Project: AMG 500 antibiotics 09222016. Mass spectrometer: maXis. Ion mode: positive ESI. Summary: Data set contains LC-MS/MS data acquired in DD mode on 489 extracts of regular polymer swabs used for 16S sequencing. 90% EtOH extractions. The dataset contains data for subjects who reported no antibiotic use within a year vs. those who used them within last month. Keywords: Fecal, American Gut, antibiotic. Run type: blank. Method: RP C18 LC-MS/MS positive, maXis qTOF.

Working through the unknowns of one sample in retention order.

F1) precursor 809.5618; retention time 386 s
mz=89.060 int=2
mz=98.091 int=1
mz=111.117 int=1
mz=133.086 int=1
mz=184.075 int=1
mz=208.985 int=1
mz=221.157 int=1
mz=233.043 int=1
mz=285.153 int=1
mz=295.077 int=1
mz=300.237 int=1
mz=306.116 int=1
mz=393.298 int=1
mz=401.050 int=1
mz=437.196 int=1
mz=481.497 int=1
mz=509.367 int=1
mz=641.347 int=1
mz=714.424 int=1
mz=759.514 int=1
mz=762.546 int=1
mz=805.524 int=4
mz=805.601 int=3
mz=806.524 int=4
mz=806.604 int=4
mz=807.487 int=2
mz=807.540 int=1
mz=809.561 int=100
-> Small ions: 111.117 C8H15+, 89.060 C4H9O2+. Commonly read as 89.060 (polyethylene glycol unit), though other structures fit.

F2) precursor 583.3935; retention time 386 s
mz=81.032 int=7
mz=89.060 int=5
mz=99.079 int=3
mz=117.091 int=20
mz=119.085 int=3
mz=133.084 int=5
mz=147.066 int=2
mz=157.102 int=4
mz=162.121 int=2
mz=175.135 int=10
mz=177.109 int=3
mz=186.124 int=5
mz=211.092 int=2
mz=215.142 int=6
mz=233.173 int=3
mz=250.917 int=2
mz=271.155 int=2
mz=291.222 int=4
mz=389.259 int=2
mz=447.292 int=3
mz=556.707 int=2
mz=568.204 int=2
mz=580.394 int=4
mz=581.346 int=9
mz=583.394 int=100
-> Small ions: 119.085 C9H11+, 117.091 C6H13O2+, 89.060 C4H9O2+. Commonly read as 89.060 (polyethylene glycol unit), though other structures fit.

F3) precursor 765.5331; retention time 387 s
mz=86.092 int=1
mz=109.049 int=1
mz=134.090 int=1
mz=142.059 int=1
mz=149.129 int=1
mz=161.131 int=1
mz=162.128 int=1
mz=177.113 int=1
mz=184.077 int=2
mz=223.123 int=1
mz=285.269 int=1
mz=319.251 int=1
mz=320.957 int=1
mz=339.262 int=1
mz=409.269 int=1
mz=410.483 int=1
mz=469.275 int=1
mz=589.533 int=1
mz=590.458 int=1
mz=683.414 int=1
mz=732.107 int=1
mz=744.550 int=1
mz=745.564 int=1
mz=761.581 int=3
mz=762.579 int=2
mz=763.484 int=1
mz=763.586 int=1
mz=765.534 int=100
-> Small ions: 162.128 C11H16N+, 109.049 C3H9O4+.

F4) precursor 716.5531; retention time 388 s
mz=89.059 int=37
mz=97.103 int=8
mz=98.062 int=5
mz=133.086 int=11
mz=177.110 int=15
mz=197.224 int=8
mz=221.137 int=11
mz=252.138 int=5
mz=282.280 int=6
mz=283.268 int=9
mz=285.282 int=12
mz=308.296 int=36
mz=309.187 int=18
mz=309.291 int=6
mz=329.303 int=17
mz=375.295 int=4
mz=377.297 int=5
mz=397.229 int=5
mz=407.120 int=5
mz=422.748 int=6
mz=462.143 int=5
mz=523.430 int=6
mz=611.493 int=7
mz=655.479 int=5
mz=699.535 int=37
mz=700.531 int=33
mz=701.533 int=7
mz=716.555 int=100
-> Composition C36H78NO12+; not identified further. This scan alone may not settle the call.

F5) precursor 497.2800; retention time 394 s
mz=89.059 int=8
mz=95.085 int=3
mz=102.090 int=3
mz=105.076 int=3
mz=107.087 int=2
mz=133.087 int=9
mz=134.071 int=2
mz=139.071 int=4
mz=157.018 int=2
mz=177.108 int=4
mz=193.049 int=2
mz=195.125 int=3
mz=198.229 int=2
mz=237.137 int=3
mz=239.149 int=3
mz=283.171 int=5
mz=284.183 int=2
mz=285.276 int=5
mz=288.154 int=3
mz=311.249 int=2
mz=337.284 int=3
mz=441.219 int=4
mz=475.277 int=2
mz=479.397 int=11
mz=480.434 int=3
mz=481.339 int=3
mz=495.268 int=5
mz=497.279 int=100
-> Composition C28H43NaO4P+; not identified further. This ion alone may not settle the call.

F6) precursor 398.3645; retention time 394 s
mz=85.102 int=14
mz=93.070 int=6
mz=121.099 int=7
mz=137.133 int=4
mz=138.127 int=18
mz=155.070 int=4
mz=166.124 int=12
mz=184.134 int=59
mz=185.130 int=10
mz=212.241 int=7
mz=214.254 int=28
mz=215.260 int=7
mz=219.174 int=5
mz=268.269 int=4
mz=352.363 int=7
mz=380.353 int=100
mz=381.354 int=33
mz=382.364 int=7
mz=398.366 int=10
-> Tentative composition C24H48NO3+. (p = 0.84).
Assigned peaks: 85.102: C6H13+; 93.070: C7H9+; 137.133: C10H17+; 138.127: C9H16N+; 155.070: C8H11O3+; 184.134: C10H18NO2+; 214.254: C14H32N+; 380.353: C24H46NO2+ (H2O lost); 398.366: precursor

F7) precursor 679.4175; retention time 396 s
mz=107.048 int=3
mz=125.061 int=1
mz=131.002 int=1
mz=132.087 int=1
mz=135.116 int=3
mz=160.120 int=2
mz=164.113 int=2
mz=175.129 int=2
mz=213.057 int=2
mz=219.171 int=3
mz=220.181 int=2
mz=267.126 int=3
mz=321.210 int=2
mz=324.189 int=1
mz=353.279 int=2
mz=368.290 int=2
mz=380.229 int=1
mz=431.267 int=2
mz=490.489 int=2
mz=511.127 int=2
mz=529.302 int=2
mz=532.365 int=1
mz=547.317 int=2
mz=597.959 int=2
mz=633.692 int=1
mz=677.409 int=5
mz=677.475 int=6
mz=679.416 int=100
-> Composition C39H60NaO8+; not identified further. This ion alone may not settle the call.

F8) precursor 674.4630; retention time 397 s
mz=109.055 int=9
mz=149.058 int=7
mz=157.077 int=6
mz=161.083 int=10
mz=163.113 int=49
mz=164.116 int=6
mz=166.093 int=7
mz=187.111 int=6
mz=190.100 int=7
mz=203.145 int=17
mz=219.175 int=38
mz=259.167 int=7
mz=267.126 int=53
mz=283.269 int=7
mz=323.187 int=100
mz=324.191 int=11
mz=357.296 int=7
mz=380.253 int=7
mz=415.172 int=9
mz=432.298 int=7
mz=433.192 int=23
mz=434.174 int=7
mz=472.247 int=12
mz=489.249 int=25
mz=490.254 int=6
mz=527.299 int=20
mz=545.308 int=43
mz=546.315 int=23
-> Tentative composition C39H64NO8+. (p = 0.86).
Assigned peaks: 161.083: C10H11NO+•; 187.111: C13H15O+; 219.175: C15H23O+; 267.126: C17H17NO2+•; 323.187: C21H25NO2+•; 432.298: C22H42NO7+; 472.247: C27H36O7+•; 489.249: C27H37O8+; 545.308: C31H45O8+; 546.315: C31H46O8+•
